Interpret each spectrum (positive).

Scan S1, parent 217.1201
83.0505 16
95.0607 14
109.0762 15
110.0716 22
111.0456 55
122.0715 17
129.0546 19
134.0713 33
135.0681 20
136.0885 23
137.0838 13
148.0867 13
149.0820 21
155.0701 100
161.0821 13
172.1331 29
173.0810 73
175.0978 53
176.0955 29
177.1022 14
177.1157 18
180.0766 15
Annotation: Tentative composition C10H13N6+. This spectrum alone may not be enough to confirm it. RT 576 s.

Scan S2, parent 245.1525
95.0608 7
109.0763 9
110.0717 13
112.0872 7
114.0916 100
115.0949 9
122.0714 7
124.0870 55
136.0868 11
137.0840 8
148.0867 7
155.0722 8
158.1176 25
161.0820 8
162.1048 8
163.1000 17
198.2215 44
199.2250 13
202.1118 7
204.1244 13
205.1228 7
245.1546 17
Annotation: Tentative composition C12H17N6+. Another ion of the same compound would help confirm this. (p = 0.79). RT 588 s.
Annotated peaks: 95.0608 C5H7N2+; 109.0763 C6H9N2+; 110.0717 C5H8N3+; 112.0872 C5H10N3+; 122.0714 C6H8N3+; 124.0870 C6H10N3+; 136.0868 C7H10N3+; 137.0840 C6H9N4+; 148.0867 C8H10N3+ (loss of C4H7N3); 161.0820 C8H9N4+ (loss of C4H8N2); 162.1048 C9H12N3+ (loss of C3H5N3); 163.1000 C8H11N4+ (loss of C4H6N2); 204.1244 C10H14N5+ (loss of C2H3N); 245.1546 precursor

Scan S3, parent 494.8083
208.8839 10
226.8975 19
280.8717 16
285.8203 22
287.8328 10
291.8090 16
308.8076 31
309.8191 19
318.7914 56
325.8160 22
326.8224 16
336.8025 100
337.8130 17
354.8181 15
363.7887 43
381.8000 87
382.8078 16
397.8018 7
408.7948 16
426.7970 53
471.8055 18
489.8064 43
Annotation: Likely inorganic or metal-containing ion. (p = 0.80). RT 604 s.

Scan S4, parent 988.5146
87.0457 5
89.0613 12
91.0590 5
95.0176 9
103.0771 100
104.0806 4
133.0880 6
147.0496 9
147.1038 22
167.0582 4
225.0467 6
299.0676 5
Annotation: Fragments with one fitting formula: 103.0771 C5H11O2+, 89.0613 C4H9O2+. RT 600 s.

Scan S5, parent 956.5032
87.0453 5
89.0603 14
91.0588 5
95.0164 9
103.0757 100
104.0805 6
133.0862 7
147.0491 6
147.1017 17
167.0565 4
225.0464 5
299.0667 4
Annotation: Fragments with one fitting formula: 89.0603 C4H9O2+, 87.0453 C4H7O2+. RT 609 s.

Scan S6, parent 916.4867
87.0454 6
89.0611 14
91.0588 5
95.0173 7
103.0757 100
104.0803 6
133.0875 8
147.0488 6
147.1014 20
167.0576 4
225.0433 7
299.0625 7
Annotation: Fragments with one fitting formula: 89.0611 C4H9O2+, 87.0454 C4H7O2+. RT 593 s.

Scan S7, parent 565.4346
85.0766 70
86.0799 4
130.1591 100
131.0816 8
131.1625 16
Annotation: Fragments with one fitting formula: 130.1591 C8H20N+, 85.0766 C4H9N2+. RT 582 s.

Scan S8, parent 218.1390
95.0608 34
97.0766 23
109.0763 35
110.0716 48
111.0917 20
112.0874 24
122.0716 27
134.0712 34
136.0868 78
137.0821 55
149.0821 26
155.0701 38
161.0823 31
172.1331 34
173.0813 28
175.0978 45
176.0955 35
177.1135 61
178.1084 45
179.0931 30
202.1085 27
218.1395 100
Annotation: Tentative composition C10H20NO4+. (p = 0.85). RT 596 s.
Annotated peaks: 137.0821 C5H13O4+ (loss of C5H7N); 149.0821 C6H13O4+ (loss of C4H7N); 155.0701 C8H11O3+ (loss of C2H9NO); 161.0823 C7H13O4+ (loss of C3H7N); 172.1331 C9H18NO2+ (loss of CH2O2); 173.0813 C8H13O4+ (loss of C2H7N); 175.0978 C8H15O4+ (loss of C2H5N); 177.1135 C8H17O4+ (loss of C2H3N); 178.1084 C7H16NO4+ (loss of C3H4); 202.1085 C9H16NO4+ (loss of CH4); 218.1395 precursor

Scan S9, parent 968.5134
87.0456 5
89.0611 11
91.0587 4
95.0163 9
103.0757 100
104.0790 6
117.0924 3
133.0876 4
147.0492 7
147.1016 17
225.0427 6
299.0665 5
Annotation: Fragments with one fitting formula: 89.0611 C4H9O2+, 87.0456 C4H7O2+. RT 593 s.

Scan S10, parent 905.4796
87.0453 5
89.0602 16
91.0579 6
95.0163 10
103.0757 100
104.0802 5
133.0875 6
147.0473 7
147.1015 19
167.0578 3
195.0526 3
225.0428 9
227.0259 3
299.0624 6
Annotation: Fragments with one fitting formula: 89.0602 C4H9O2+, 87.0453 C4H7O2+. RT 591 s.

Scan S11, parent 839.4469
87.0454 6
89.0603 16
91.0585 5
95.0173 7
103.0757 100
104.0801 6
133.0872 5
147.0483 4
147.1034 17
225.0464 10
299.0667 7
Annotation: Fragments with one fitting formula: 89.0603 C4H9O2+, 87.0454 C4H7O2+. RT 570 s.

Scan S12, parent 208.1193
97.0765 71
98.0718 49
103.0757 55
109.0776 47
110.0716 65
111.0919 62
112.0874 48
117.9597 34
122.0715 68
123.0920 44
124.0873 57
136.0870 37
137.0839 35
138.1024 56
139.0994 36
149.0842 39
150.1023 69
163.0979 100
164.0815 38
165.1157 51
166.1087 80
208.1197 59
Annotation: Tentative composition C9H14N5O+. Another ion of the same compound would help confirm this. (p = 0.89). RT 573 s.
Annotated peaks: 97.0765 C5H9N2+; 98.0718 C4H8N3+; 109.0776 C6H9N2+ (loss of C3H5N3O); 110.0716 C5H8N3+ (loss of C4H6N2O); 111.0919 C6H11N2+ (loss of C3H3N3O); 112.0874 C5H10N3+ (loss of C4H4N2O); 122.0715 C6H8N3+ (loss of C3H6N2O); 123.0920 C7H11N2+ (loss of C2H3N3O); 124.0873 C6H10N3+ (loss of C3H4N2O); 136.0870 C7H10N3+ (loss of C2H4N2O); 138.1024 C7H12N3+ (loss of C2H2N2O); 139.0994 C6H11N4+ (loss of C3H3NO); 150.1023 C8H12N3+ (loss of CH2N2O); 163.0979 C8H11N4+ (loss of CH3NO); 164.0815 C8H10N3O+ (loss of CH4N2); 165.1157 C8H13N4+ (loss of HNCO); 166.1087 C7H12N5+ (loss of C2H2O); 208.1197 precursor

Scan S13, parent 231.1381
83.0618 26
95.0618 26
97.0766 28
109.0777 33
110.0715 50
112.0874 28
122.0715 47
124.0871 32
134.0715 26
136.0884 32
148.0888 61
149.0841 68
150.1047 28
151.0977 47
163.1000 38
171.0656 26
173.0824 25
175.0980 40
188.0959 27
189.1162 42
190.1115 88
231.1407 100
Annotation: Fragments with one fitting formula: 109.0777 C6H9N2+, 95.0618 C5H7N2+, 83.0618 C4H7N2+. RT 579 s.

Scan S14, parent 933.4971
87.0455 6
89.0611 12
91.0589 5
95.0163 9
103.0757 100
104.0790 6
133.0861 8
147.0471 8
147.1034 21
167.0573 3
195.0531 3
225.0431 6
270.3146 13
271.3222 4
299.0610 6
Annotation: Fragments with one fitting formula: 89.0611 C4H9O2+, 87.0455 C4H7O2+. RT 593 s.

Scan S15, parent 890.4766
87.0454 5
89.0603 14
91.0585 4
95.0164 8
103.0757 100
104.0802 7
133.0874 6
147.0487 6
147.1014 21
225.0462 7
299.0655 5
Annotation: Fragments with one fitting formula: 89.0603 C4H9O2+, 87.0454 C4H7O2+. RT 623 s.

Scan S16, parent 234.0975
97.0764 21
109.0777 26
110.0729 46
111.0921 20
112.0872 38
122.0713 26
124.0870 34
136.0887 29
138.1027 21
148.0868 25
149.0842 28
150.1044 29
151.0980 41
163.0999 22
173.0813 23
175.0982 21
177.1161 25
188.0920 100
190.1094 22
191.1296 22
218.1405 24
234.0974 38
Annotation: Candidate ion formulas, none certain: C9H16NO6+ (45% of fragment height); C10H12N5O2+ (87% of fragment height). The first would be C9H15NO6 as [M+H]+. If C9H16NO6+: assigned ions: 190.1094 C8H16NO4+, 188.0920 C8H14NO4+, 175.0982 C8H15O4+, 173.0813 C8H13O4+, 151.0980 C6H15O4+. Losses from the precursor: CO2 to 190.1094, CH2O2 to 188.0920. RT 635 s.

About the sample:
Source: Homo sapiens
Mass spectrometer: Q Exactive
Study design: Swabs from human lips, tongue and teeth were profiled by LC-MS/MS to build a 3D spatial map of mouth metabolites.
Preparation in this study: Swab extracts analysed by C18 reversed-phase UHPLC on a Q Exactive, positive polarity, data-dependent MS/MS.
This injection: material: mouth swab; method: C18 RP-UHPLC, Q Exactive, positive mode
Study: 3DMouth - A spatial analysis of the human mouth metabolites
